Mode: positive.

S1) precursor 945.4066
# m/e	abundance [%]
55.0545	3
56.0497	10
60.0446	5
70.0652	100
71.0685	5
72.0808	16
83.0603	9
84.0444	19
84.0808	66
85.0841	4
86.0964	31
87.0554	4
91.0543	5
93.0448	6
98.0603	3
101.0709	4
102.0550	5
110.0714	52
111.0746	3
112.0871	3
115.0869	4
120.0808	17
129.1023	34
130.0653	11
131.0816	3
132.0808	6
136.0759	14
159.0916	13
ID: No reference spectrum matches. No confident formula. Fragments with one fitting formula: 159.0916 C10H11N2+, 132.0808 C9H10N+, 130.0653 C9H8N+, 110.0714 C5H8N3+, 93.0448 C5H5N2+, 91.0543 C7H7+, 86.0964 C5H12N+, 84.0808 C5H10N+, 84.0444 C4H6NO+, 83.0603 C4H7N2+, 72.0808 C4H10N+, 70.0652 C4H8N+, 60.0446 C2H6NO+, 56.0497 C3H6N+. Often a marker: 110.0714 (histidine immonium), 86.0964 (leucine or isoleucine immonium), 84.0808 (lysine or pipecolate immonium); isomers are possible. Eluted at 4.8 min.

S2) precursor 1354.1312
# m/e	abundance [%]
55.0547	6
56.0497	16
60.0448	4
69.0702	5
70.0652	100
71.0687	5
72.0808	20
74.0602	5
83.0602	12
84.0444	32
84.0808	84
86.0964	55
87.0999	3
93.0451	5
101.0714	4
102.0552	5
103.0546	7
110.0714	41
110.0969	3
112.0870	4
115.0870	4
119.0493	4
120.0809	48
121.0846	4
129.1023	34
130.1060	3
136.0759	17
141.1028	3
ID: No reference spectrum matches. No confident formula. Fragments with one fitting formula: 110.0714 C5H8N3+, 103.0546 C8H7+, 93.0451 C5H5N2+, 86.0964 C5H12N+, 84.0808 C5H10N+, 84.0444 C4H6NO+, 83.0602 C4H7N2+, 72.0808 C4H10N+, 70.0652 C4H8N+, 69.0702 C5H9+, 56.0497 C3H6N+, 55.0547 C4H7+. Often a marker: 110.0714 (histidine immonium), 86.0964 (leucine or isoleucine immonium), 84.0808 (lysine or pipecolate immonium); isomers are possible. Eluted at 4.8 min.

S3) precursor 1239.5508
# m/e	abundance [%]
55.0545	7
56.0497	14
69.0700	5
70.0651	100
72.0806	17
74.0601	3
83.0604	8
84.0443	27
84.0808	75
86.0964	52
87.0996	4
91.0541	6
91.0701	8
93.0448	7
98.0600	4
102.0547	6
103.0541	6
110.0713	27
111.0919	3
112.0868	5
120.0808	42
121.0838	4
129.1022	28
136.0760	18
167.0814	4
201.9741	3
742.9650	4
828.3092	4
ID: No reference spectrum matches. No confident formula. Fragments with one fitting formula: 112.0868 C5H10N3+, 110.0713 C5H8N3+, 103.0541 C8H7+, 102.0547 C4H8NO2+, 93.0448 C5H5N2+, 91.0541 C7H7+, 86.0964 C5H12N+, 84.0808 C5H10N+, 84.0443 C4H6NO+, 83.0604 C4H7N2+, 72.0806 C4H10N+, 70.0651 C4H8N+, 69.0700 C5H9+, 56.0497 C3H6N+, 55.0545 C4H7+. Often a marker: 110.0713 (histidine immonium), 86.0964 (leucine or isoleucine immonium), 84.0808 (lysine or pipecolate immonium); isomers are possible. Eluted at 4.8 min.

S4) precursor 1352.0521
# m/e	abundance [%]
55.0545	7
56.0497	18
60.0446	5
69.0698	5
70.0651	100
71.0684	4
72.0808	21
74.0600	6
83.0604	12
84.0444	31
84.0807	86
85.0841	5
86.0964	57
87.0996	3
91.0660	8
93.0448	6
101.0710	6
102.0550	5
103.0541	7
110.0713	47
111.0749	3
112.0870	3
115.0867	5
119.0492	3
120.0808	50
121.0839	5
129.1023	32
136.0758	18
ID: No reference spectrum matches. No confident formula. Fragments with one fitting formula: 115.0867 C5H11N2O+, 110.0713 C5H8N3+, 103.0541 C8H7+, 102.0550 C4H8NO2+, 101.0710 C4H9N2O+, 93.0448 C5H5N2+, 86.0964 C5H12N+, 84.0807 C5H10N+, 84.0444 C4H6NO+, 83.0604 C4H7N2+, 74.0600 C3H8NO+, 72.0808 C4H10N+, 70.0651 C4H8N+, 56.0497 C3H6N+, 55.0545 C4H7+. Often a marker: 110.0713 (histidine immonium), 86.0964 (leucine or isoleucine immonium), 84.0807 (lysine or pipecolate immonium); isomers are possible. Eluted at 4.8 min.

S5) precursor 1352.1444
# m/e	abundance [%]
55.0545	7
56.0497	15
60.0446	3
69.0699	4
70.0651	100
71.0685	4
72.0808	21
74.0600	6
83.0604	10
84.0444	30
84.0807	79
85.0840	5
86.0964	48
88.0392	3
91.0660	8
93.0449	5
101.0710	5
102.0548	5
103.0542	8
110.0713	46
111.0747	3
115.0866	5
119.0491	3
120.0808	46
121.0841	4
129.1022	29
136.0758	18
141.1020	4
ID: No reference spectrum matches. No confident formula. Fragments with one fitting formula: 110.0713 C5H8N3+, 103.0542 C8H7+, 102.0548 C4H8NO2+, 101.0710 C4H9N2O+, 93.0449 C5H5N2+, 86.0964 C5H12N+, 84.0807 C5H10N+, 84.0444 C4H6NO+, 83.0604 C4H7N2+, 74.0600 C3H8NO+, 72.0808 C4H10N+, 70.0651 C4H8N+, 56.0497 C3H6N+, 55.0545 C4H7+. Often a marker: 110.0713 (histidine immonium), 86.0964 (leucine or isoleucine immonium), 84.0807 (lysine or pipecolate immonium); isomers are possible. Eluted at 4.8 min.

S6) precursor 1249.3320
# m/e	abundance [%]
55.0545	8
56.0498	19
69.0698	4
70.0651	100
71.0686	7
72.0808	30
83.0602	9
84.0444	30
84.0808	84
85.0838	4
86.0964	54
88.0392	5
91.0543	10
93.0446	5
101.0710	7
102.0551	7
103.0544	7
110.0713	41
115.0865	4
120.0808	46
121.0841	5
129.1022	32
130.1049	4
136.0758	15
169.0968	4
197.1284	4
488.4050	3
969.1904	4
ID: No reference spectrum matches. No confident formula. Fragments with one fitting formula: 110.0713 C5H8N3+, 103.0544 C8H7+, 102.0551 C4H8NO2+, 101.0710 C4H9N2O+, 93.0446 C5H5N2+, 91.0543 C7H7+, 86.0964 C5H12N+, 84.0808 C5H10N+, 84.0444 C4H6NO+, 83.0602 C4H7N2+, 72.0808 C4H10N+, 70.0651 C4H8N+, 56.0498 C3H6N+, 55.0545 C4H7+. Often a marker: 110.0713 (histidine immonium), 86.0964 (leucine or isoleucine immonium), 84.0808 (lysine or pipecolate immonium); isomers are possible. Eluted at 4.8 min.

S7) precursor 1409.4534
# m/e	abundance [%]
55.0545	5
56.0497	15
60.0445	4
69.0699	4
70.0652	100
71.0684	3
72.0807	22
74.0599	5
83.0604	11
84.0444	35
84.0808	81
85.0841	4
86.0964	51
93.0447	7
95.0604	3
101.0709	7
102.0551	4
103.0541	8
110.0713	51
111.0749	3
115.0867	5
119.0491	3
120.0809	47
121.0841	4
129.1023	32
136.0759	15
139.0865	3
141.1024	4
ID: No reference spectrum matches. No confident formula. Fragments with one fitting formula: 110.0713 C5H8N3+, 103.0541 C8H7+, 101.0709 C4H9N2O+, 93.0447 C5H5N2+, 86.0964 C5H12N+, 84.0808 C5H10N+, 84.0444 C4H6NO+, 83.0604 C4H7N2+, 74.0599 C3H8NO+, 72.0807 C4H10N+, 70.0652 C4H8N+, 56.0497 C3H6N+, 55.0545 C4H7+. Often a marker: 110.0713 (histidine immonium), 86.0964 (leucine or isoleucine immonium), 84.0808 (lysine or pipecolate immonium); isomers are possible. Eluted at 4.9 min.

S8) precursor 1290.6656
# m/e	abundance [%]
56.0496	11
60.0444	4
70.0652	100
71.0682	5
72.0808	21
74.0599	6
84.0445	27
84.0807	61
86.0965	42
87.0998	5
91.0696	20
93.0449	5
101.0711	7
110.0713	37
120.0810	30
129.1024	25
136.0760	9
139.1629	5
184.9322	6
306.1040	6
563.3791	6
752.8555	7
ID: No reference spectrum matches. No confident formula. Fragments with one fitting formula: 110.0713 C5H8N3+, 101.0711 C4H9N2O+, 93.0449 C5H5N2+, 86.0965 C5H12N+, 84.0807 C5H10N+, 84.0445 C4H6NO+, 74.0599 C3H8NO+, 72.0808 C4H10N+, 70.0652 C4H8N+, 56.0496 C3H6N+. Often a marker: 110.0713 (histidine immonium), 86.0965 (leucine or isoleucine immonium), 84.0807 (lysine or pipecolate immonium); isomers are possible. Eluted at 4.9 min.

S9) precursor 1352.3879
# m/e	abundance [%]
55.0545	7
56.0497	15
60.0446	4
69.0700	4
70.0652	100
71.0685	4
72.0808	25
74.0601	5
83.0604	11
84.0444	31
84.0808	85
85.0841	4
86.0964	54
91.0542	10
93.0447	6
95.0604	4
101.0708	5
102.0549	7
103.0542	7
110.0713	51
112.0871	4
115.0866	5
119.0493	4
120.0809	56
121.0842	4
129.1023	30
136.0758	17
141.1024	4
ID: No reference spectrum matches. No confident formula. Fragments with one fitting formula: 110.0713 C5H8N3+, 103.0542 C8H7+, 102.0549 C4H8NO2+, 101.0708 C4H9N2O+, 93.0447 C5H5N2+, 91.0542 C7H7+, 86.0964 C5H12N+, 84.0808 C5H10N+, 84.0444 C4H6NO+, 83.0604 C4H7N2+, 74.0601 C3H8NO+, 72.0808 C4H10N+, 70.0652 C4H8N+, 56.0497 C3H6N+, 55.0545 C4H7+. Often a marker: 110.0713 (histidine immonium), 86.0964 (leucine or isoleucine immonium), 84.0808 (lysine or pipecolate immonium); isomers are possible. Eluted at 4.9 min.

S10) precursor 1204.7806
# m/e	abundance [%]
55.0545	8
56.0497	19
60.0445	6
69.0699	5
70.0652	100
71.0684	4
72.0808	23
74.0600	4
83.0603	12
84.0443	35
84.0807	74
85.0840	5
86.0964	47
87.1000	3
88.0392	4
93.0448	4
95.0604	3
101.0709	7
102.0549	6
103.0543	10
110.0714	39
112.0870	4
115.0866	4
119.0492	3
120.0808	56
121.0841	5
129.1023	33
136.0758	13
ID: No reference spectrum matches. No confident formula. Fragments with one fitting formula: 110.0714 C5H8N3+, 103.0543 C8H7+, 102.0549 C4H8NO2+, 101.0709 C4H9N2O+, 86.0964 C5H12N+, 84.0807 C5H10N+, 84.0443 C4H6NO+, 83.0603 C4H7N2+, 72.0808 C4H10N+, 70.0652 C4H8N+, 60.0445 C2H6NO+, 56.0497 C3H6N+, 55.0545 C4H7+. Often a marker: 110.0714 (histidine immonium), 86.0964 (leucine or isoleucine immonium), 84.0807 (lysine or pipecolate immonium); isomers are possible. Eluted at 4.9 min.

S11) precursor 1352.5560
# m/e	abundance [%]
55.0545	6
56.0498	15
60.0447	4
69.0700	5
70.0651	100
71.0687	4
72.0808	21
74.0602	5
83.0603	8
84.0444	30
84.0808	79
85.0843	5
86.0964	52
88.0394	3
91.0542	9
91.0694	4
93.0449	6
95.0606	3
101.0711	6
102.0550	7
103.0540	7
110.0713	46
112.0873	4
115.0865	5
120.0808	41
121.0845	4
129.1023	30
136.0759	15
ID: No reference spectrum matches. No confident formula. Fragments with one fitting formula: 115.0865 C5H11N2O+, 110.0713 C5H8N3+, 103.0540 C8H7+, 102.0550 C4H8NO2+, 101.0711 C4H9N2O+, 93.0449 C5H5N2+, 91.0542 C7H7+, 86.0964 C5H12N+, 84.0808 C5H10N+, 84.0444 C4H6NO+, 83.0603 C4H7N2+, 72.0808 C4H10N+, 70.0651 C4H8N+, 56.0498 C3H6N+, 55.0545 C4H7+. Often a marker: 110.0713 (histidine immonium), 86.0964 (leucine or isoleucine immonium), 84.0808 (lysine or pipecolate immonium); isomers are possible. Eluted at 4.9 min.

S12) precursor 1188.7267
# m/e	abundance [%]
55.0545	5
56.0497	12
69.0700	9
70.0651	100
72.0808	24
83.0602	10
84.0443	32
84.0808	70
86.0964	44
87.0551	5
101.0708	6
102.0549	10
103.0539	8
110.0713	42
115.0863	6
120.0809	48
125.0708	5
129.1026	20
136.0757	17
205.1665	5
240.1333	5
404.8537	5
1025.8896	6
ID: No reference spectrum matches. No confident formula. Fragments with one fitting formula: 115.0863 C5H11N2O+, 110.0713 C5H8N3+, 103.0539 C8H7+, 102.0549 C4H8NO2+, 101.0708 C4H9N2O+, 86.0964 C5H12N+, 84.0808 C5H10N+, 84.0443 C4H6NO+, 83.0602 C4H7N2+, 72.0808 C4H10N+, 70.0651 C4H8N+, 69.0700 C5H9+, 56.0497 C3H6N+. Often a marker: 110.0713 (histidine immonium), 86.0964 (leucine or isoleucine immonium), 84.0808 (lysine or pipecolate immonium); isomers are possible. Eluted at 4.9 min.

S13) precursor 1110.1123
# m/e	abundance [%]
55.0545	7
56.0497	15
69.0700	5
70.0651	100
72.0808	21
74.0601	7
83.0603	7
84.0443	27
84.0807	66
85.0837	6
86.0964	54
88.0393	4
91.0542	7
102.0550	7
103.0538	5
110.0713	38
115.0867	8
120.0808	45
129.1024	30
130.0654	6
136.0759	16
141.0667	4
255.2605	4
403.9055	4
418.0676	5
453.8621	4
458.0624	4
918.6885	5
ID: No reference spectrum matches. No confident formula. Fragments with one fitting formula: 130.0654 C9H8N+, 115.0867 C5H11N2O+, 110.0713 C5H8N3+, 102.0550 C4H8NO2+, 91.0542 C7H7+, 86.0964 C5H12N+, 84.0807 C5H10N+, 84.0443 C4H6NO+, 83.0603 C4H7N2+, 74.0601 C3H8NO+, 72.0808 C4H10N+, 70.0651 C4H8N+, 56.0497 C3H6N+, 55.0545 C4H7+. Often a marker: 110.0713 (histidine immonium), 86.0964 (leucine or isoleucine immonium), 84.0807 (lysine or pipecolate immonium); isomers are possible. Eluted at 4.9 min.

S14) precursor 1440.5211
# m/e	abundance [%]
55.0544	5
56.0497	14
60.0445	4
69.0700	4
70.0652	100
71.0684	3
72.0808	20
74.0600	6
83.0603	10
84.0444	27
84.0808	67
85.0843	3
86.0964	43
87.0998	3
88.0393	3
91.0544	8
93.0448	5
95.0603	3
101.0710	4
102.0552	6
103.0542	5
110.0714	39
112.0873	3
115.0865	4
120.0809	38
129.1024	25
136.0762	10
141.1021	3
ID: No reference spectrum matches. No confident formula. Fragments with one fitting formula: 110.0714 C5H8N3+, 103.0542 C8H7+, 102.0552 C4H8NO2+, 93.0448 C5H5N2+, 91.0544 C7H7+, 86.0964 C5H12N+, 84.0808 C5H10N+, 84.0444 C4H6NO+, 83.0603 C4H7N2+, 74.0600 C3H8NO+, 72.0808 C4H10N+, 70.0652 C4H8N+, 56.0497 C3H6N+, 55.0544 C4H7+. Often a marker: 110.0714 (histidine immonium), 86.0964 (leucine or isoleucine immonium), 84.0808 (lysine or pipecolate immonium); isomers are possible. Eluted at 4.9 min.

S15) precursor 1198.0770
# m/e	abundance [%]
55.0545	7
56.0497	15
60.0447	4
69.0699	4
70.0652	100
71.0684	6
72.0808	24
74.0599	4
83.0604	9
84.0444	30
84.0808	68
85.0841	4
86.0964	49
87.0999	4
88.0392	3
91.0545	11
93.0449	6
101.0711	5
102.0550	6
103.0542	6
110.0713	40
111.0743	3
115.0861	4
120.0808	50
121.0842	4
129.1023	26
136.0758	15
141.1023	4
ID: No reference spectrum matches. No confident formula. Fragments with one fitting formula: 110.0713 C5H8N3+, 103.0542 C8H7+, 102.0550 C4H8NO2+, 101.0711 C4H9N2O+, 93.0449 C5H5N2+, 91.0545 C7H7+, 86.0964 C5H12N+, 84.0808 C5H10N+, 84.0444 C4H6NO+, 83.0604 C4H7N2+, 72.0808 C4H10N+, 70.0652 C4H8N+, 56.0497 C3H6N+, 55.0545 C4H7+. Often a marker: 110.0713 (histidine immonium), 86.0964 (leucine or isoleucine immonium), 84.0808 (lysine or pipecolate immonium); isomers are possible. Eluted at 4.9 min.

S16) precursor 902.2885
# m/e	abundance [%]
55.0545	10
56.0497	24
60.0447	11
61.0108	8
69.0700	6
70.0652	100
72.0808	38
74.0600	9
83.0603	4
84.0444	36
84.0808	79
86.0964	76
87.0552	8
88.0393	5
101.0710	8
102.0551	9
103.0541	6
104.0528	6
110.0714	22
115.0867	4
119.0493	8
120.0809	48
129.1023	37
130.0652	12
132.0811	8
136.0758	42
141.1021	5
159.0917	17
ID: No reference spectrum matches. No confident formula. Fragments with one fitting formula: 159.0917 C10H11N2+, 132.0811 C9H10N+, 130.0652 C9H8N+, 110.0714 C5H8N3+, 103.0541 C8H7+, 102.0551 C4H8NO2+, 101.0710 C4H9N2O+, 88.0393 C3H6NO2+, 87.0552 C3H7N2O+, 86.0964 C5H12N+, 84.0808 C5H10N+, 84.0444 C4H6NO+, 74.0600 C3H8NO+, 72.0808 C4H10N+, 70.0652 C4H8N+, 69.0700 C5H9+, 60.0447 C2H6NO+, 56.0497 C3H6N+, 55.0545 C4H7+. Often a marker: 159.0917 (tryptophan immonium), 110.0714 (histidine immonium), 86.0964 (leucine or isoleucine immonium); isomers are possible. Eluted at 4.9 min.

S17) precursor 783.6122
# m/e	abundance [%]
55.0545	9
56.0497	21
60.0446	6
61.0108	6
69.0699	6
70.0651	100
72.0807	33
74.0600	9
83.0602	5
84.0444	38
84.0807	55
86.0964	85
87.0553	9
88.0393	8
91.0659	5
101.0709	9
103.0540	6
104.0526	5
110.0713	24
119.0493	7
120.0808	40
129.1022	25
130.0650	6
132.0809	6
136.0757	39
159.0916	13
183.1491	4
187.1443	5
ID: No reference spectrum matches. No confident formula. Fragments with one fitting formula: 159.0916 C10H11N2+, 132.0809 C9H10N+, 130.0650 C9H8N+, 110.0713 C5H8N3+, 103.0540 C8H7+, 101.0709 C4H9N2O+, 88.0393 C3H6NO2+, 87.0553 C3H7N2O+, 86.0964 C5H12N+, 84.0807 C5H10N+, 84.0444 C4H6NO+, 74.0600 C3H8NO+, 72.0807 C4H10N+, 70.0651 C4H8N+, 69.0699 C5H9+, 60.0446 C2H6NO+, 56.0497 C3H6N+, 55.0545 C4H7+. Often a marker: 110.0713 (histidine immonium), 86.0964 (leucine or isoleucine immonium), 84.0807 (lysine or pipecolate immonium); isomers are possible. Eluted at 4.9 min.

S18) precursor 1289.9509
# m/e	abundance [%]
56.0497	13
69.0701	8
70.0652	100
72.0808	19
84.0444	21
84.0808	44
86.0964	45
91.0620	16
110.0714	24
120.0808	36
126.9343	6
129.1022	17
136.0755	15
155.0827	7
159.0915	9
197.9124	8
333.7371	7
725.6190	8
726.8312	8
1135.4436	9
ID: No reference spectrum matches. No confident formula. Fragments with one fitting formula: 159.0915 C10H11N2+, 110.0714 C5H8N3+, 86.0964 C5H12N+, 84.0808 C5H10N+, 84.0444 C4H6NO+, 72.0808 C4H10N+, 70.0652 C4H8N+, 69.0701 C5H9+, 56.0497 C3H6N+. Often a marker: 110.0714 (histidine immonium), 86.0964 (leucine or isoleucine immonium), 84.0808 (lysine or pipecolate immonium); isomers are possible. Eluted at 4.9 min.

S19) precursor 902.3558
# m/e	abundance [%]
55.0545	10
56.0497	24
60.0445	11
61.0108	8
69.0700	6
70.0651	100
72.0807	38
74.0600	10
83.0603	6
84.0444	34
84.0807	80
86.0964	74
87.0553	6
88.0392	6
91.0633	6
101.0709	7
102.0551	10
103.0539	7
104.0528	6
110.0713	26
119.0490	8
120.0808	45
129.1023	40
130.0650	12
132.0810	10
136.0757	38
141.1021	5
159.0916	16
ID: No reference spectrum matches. No confident formula. Fragments with one fitting formula: 159.0916 C10H11N2+, 141.1021 C7H13N2O+, 132.0810 C9H10N+, 130.0650 C9H8N+, 110.0713 C5H8N3+, 103.0539 C8H7+, 102.0551 C4H8NO2+, 101.0709 C4H9N2O+, 88.0392 C3H6NO2+, 87.0553 C3H7N2O+, 86.0964 C5H12N+, 84.0807 C5H10N+, 84.0444 C4H6NO+, 83.0603 C4H7N2+, 74.0600 C3H8NO+, 72.0807 C4H10N+, 70.0651 C4H8N+, 69.0700 C5H9+, 60.0445 C2H6NO+, 56.0497 C3H6N+, 55.0545 C4H7+. Often a marker: 159.0916 (tryptophan immonium), 110.0713 (histidine immonium), 86.0964 (leucine or isoleucine immonium); isomers are possible. Eluted at 4.9 min.

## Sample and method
Sample origin: Mus musculus
Mass spectrometer: Q Exactive
Sample metadata: extract: 70% methanol; material: liver
Study: BAAT knockout mouse metabolome
